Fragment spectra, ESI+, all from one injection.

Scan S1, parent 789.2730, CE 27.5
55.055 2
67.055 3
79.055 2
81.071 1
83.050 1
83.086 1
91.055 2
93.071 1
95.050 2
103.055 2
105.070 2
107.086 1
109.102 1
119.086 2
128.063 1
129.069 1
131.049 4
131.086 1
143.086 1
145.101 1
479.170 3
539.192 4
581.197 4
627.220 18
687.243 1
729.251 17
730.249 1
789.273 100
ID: Losses from the precursor: C6H10O5 to 627.220. Fragments with one fitting formula: 145.101 C11H13+, 143.086 C11H11+, 131.086 C10H11+, 119.086 C9H11+, 109.102 C8H13+, 107.086 C8H11+, 105.070 C8H9+, 103.055 C8H7+, 95.050 C6H7O+, 93.071 C7H9+, 91.055 C7H7+, 83.086 C6H11+, 83.050 C5H7O+, 81.071 C6H9+, 79.055 C6H7+. No formula scored well. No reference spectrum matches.

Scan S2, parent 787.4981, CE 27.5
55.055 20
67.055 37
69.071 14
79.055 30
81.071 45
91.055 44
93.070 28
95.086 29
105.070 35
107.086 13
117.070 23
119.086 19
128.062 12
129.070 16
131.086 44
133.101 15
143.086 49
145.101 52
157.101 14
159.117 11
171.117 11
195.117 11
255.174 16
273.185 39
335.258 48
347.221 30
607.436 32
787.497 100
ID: Losses from the precursor: C6H12O6 to 607.436. Fragments with one fitting formula: 171.117 C13H15+, 159.117 C12H15+, 157.101 C12H13+, 145.101 C11H13+, 143.086 C11H11+, 133.101 C10H13+, 131.086 C10H11+, 129.070 C10H9+, 119.086 C9H11+, 117.070 C9H9+, 107.086 C8H11+, 105.070 C8H9+, 95.086 C7H11+, 93.070 C7H9+, 91.055 C7H7+, 81.071 C6H9+, 79.055 C6H7+. Possible markers: 91.055 (benzyl or tropylium). No formula scored well. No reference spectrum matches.

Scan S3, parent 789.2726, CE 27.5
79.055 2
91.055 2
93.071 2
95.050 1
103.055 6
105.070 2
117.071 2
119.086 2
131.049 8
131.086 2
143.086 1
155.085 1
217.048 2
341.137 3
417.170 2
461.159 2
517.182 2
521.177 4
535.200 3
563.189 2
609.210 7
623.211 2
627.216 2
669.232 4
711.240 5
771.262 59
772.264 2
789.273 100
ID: Losses from the precursor: H2O to 771.262, C6H12O6 to 609.210. Fragments with one fitting formula: 103.055 C8H7+. No formula scored well. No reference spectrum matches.

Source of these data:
Organism listed for the study: Melia azedarach
MS platform: Q Exactive
Title: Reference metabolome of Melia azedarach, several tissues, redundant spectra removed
